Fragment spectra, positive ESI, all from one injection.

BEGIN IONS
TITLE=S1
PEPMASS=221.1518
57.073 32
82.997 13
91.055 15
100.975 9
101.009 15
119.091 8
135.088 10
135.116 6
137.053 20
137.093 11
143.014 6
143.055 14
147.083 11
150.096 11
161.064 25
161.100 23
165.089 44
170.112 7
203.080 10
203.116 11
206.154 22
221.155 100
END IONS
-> Best ion formula, uncertain: C14H21O2+. A better scan would help confirm this. Much of the strong signal is not assigned to this ion. tR 1.0 min.

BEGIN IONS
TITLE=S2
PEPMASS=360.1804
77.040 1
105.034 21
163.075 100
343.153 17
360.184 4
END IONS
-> [M+NH4]+ of C20H22O5; a weak lead is Di(propylene glycol) dibenzoate, CC(COCC(C)OC(=O)c1ccccc1)OC(=O)c1ccccc1 or something close to it. Estimated probability 0.58. tR 1.0 min.
Peak formulas, by exact mass: 105.034: C7H5O+ | 163.075: C10H11O2+ | 343.153: C20H23O5+ loss of NH3 | 360.184: C20H26NO5+ (precursor)
Candidates for C20H22O5 [M+NH4]+, with the chance of each: Di(propylene glycol) dibenzoate, CC(COCC(C)OC(=O)c1ccccc1)OC(=O)c1ccccc1 (0.40) | 3-(3-benzoyloxypropoxy)propyl benzoate, O=C(OCCCOCCCOC(=O)c1ccccc1)c1ccccc1 (0.08) | 2-(2-benzoyloxypropoxy)propyl benzoate, CC(COC(=O)c1ccccc1)OCC(C)OC(=O)c1ccccc1 (0.04) | 2-(1-benzoyloxypropan-2-yloxy)propyl benzoate, CC(COC(=O)c1ccccc1)OC(C)COC(=O)c1ccccc1 (0.03) | other (0.45)

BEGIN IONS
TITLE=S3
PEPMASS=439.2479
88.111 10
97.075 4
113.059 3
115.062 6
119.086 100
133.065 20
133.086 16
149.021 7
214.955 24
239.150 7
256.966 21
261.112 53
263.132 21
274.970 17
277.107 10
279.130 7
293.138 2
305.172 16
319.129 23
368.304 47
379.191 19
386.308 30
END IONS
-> Fragments with one fitting formula: 119.086 C9H11+, 88.111 C5H14N+. tR 1.0 min.

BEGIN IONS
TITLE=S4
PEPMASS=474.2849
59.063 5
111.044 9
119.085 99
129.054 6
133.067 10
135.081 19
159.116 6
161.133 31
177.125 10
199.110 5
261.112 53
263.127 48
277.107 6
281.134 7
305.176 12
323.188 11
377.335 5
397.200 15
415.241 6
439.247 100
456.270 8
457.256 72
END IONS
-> Precursor loses H2O + NH3 to 439.247. Ranked ion formulas (unconfirmed): C27H40NO6+ (79% of fragment height). Top candidate: [M+NH4]+ of C27H36O6. Assuming C27H40NO6+: peaks explained: 457.256 C27H37O6+, 439.247 C27H35O5+, 397.200 C24H29O5+, 305.176 C18H25O4+, 277.107 C15H17O5+, 263.127 C15H19O4+, 261.112 C15H17O4+, 161.133 C12H17+, 135.081 C9H11O+, 129.054 C6H9O3+, 119.085 C9H11+, 111.044 C6H7O2+. tR 1.0 min.

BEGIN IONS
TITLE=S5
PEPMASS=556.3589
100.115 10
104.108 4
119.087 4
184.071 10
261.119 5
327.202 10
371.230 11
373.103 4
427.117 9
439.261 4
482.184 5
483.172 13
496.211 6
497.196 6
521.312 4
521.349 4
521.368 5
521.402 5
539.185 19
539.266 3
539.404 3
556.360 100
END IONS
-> Fragments with one fitting formula: 104.108 C5H14NO+. Commonly read as 104.108 (choline), though other structures fit. tR 1.0 min.

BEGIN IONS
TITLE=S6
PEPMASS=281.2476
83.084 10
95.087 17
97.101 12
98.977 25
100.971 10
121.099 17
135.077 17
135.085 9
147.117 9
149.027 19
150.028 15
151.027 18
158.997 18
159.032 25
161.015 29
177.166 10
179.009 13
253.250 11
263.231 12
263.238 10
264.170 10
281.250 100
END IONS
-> Precursor loses H2O to 263.238. Fragments with one fitting formula: 97.101 C7H13+. tR 1.1 min.

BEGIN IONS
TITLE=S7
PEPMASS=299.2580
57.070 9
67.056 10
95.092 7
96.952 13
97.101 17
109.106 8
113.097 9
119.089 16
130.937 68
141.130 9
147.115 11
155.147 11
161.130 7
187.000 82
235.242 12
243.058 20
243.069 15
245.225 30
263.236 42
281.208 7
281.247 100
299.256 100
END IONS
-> Best ion formula, uncertain: C18H35O3+. A better scan would help confirm this. tR 1.1 min.

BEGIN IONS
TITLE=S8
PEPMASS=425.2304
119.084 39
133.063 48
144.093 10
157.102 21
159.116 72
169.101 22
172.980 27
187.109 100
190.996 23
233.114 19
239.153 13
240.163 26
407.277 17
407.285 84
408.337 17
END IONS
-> Fragments with one fitting formula: 169.101 C13H13+, 157.102 C12H13+. tR 1.1 min.

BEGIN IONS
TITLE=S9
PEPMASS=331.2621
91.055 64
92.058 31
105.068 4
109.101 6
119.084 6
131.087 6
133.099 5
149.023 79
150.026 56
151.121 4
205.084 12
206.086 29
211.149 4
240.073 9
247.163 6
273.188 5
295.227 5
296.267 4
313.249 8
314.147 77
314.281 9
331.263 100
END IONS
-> Fragments with one fitting formula: 109.101 C8H13+, 91.055 C7H7+. Commonly read as 91.055 (benzyl or tropylium), though other structures fit. tR 1.1 min.

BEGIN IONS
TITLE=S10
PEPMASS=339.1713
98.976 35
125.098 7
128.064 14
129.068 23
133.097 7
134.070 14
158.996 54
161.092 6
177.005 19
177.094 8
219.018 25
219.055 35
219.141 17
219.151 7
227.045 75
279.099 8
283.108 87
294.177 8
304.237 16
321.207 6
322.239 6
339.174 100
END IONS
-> Precursor loses C4H8 to 283.108. tR 1.1 min.

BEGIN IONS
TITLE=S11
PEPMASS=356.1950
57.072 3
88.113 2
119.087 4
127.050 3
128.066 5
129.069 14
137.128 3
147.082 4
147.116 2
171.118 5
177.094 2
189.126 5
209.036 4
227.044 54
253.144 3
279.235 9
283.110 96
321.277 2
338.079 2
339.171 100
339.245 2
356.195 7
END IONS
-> Ranked ion formulas (unconfirmed): C20H26N3O3+ (72% of fragment height). Top candidate: [M+H]+ of C20H25N3O3. Assuming C20H26N3O3+: peaks explained: 339.171 C20H23N2O3+, 283.110 C16H15N2O3+, 227.044 C12H7N2O3+, 171.118 C13H15+, 129.069 C10H9+. tR 1.1 min.

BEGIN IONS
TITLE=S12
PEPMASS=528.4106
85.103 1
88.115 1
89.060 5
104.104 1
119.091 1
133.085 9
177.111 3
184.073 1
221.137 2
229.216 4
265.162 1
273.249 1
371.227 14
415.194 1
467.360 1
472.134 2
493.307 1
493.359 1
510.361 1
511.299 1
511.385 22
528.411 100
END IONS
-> [M+NH4]+ of C26H54O9; a weak lead is CCCCCCCCCCOCCOCCOCCOCCOCCOCCOCCOCCO or something close to it. Class: Organooxygen compounds. Estimated probability 0.54. tR 1.1 min.
Peak formulas, by exact mass: 89.060: C4H9O2+ | 133.085: C6H13O3+ | 177.111: C8H17O4+ | 229.216: C14H29O2+ | 371.227: C16H35O9+ | 467.360: C24H51O8+ loss of C2H7NO | 511.385: C26H55O9+ loss of NH3 | 528.411: C26H58NO9+ (precursor)
Candidates for C26H54O9 [M+NH4]+, with the chance of each: CCCCCCCCCCOCCOCCOCCOCCOCCOCCOCCOCCO (0.54) | CC(C)CCCCCCCOCCOCCOCCOCCOCCOCCOCCOCCO (0.04) | CCCCCC(CCC)COCCOCCOCCOCCOCCOCCOCCOCCO (0.04) | other (0.38)

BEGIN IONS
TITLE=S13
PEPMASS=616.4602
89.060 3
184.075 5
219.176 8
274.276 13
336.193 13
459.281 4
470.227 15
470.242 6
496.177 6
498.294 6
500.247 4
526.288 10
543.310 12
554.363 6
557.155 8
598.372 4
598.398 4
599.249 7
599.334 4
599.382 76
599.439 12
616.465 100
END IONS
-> Best ion formula, uncertain: C30H66NO11+. A better scan would help confirm this. tR 1.1 min.

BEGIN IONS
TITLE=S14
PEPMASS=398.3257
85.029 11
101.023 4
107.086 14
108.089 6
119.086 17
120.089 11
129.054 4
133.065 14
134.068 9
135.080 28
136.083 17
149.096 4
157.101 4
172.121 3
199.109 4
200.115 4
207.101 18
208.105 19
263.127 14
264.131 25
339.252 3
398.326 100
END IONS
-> Best ion formula, uncertain: C23H44NO4+. Estimated probability 0.57. tR 1.1 min.
Peak formulas, by exact mass: 85.029: C4H5O2+ | 101.023: C4H5O3+ | 107.086: C8H11+ | 119.086: C9H11+ | 129.054: C6H9O3+ | 133.065: C9H9O+ | 135.080: C9H11O+ | 149.096: C10H13O+ | 157.101: C12H13+ | 207.101: C12H15O3+ | 339.252: C20H35O4+ loss of C3H9N | 398.326: C23H44NO4+ (precursor)

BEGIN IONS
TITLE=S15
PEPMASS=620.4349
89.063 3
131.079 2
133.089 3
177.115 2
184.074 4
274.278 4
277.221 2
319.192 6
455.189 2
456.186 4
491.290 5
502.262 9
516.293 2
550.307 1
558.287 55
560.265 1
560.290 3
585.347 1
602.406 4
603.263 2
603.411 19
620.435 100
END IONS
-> Best ion formula, uncertain: C32H62NO10+. tR 1.2 min.

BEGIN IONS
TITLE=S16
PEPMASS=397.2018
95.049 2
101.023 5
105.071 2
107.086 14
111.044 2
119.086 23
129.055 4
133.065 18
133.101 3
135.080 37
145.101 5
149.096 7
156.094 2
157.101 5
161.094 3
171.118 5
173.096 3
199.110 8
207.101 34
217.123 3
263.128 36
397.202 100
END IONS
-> Best ion formula, uncertain: C24H29O5+. Estimated probability 0.58. tR 1.2 min.
Peak formulas, by exact mass: 95.049: C6H7O+ | 101.023: C4H5O3+ | 107.086: C8H11+ | 111.044: C6H7O2+ | 119.086: C9H11+ | 129.055: C6H9O3+ | 133.065: C9H9O+ | 133.101: C10H13+ | 135.080: C9H11O+ | 145.101: C11H13+ | 149.096: C10H13O+ | 157.101: C12H13+ | 171.118: C13H15+ | 173.096: C12H13O+ | 207.101: C12H15O3+ | 217.123: C14H17O2+ | 263.128: C15H19O4+ | 397.202: C24H29O5+ (precursor)
Candidates for C24H30O6 [M+H-H2O]+, with the chance of each: Dimethyldibenzylidene sorbitol, Cc1ccc(C2OC3COC(c4ccc(C)c(C)c4)OC3C(C(O)CO)O2)cc1C (0.10) | Cc1cc(C)cc(C2OC3COC(c4cc(C)cc(C)c4)OC3C(C(O)CO)O2)c1 (0.03) | other (0.87)

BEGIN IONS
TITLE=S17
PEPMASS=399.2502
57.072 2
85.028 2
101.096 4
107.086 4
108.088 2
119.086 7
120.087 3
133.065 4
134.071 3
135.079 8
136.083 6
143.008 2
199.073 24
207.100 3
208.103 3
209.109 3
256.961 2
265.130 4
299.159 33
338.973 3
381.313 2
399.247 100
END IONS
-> Fragments with one fitting formula: 119.086 C9H11+, 107.086 C8H11+, 85.028 C4H5O2+. tR 1.2 min.

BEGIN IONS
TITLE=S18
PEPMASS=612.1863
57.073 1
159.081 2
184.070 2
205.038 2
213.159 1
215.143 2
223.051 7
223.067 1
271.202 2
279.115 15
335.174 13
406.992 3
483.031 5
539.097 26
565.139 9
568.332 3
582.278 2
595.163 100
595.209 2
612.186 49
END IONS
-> Precursor loses NH3 to 595.163. Ranked ion formulas (unconfirmed): C22H34N3O17+ (81% of fragment height). Assuming C22H34N3O17+: assigned ions: 595.163 C22H31N2O17+, 539.097 C18H23N2O17+, 335.174 C21H23N2O2+, 223.051 C13H7N2O2+. tR 1.2 min.

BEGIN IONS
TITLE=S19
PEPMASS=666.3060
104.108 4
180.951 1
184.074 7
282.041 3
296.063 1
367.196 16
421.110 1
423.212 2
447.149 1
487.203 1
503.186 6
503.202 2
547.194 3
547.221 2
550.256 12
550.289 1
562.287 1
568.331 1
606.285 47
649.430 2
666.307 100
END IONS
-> Precursor loses C2H4O2 to 606.285. Fragments with one fitting formula: 104.108 C5H14NO+. tR 1.3 min.

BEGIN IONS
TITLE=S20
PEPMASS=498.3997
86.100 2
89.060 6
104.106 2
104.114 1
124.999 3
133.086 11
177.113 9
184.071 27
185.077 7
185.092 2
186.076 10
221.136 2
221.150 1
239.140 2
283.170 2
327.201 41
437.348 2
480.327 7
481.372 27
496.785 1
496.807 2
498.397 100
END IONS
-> Precursor loses NH3 to 481.372. Fragments with one fitting formula: 89.060 C4H9O2+. Commonly read as 89.060 (polyethylene glycol unit), though other structures fit. tR 1.4 min.

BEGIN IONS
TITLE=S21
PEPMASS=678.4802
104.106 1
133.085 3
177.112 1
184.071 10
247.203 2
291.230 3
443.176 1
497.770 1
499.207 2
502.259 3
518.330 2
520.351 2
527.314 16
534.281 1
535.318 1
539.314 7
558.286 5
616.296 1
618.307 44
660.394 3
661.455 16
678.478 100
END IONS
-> Ion formula C35H68NO11+; adduct and structure open. A better scan would help confirm this. tR 1.4 min.

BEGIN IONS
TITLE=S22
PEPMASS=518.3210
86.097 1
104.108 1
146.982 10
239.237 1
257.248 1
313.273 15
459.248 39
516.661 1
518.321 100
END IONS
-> Tentatively the lipid LPC 16:0 (C24H50NO7P, [M+Na]+). Estimated probability 0.64. tR 1.5 min.
Peak formulas, by exact mass: 146.982: C2H5NaO4P+ | 313.273: C19H37O3+ | 459.248: C21H41NaO7P+ loss of C3H9N | 518.321: C24H50NNaO7P+ (precursor)

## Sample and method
Source: Rattus norvegicus
Method: reversed phase LC-QTOF
Material: plasma
Time: 52 weeks of diet
Genotype: low capacity runner
Feeding state: Fast
Treatment: ad libitum feeding
Dataset: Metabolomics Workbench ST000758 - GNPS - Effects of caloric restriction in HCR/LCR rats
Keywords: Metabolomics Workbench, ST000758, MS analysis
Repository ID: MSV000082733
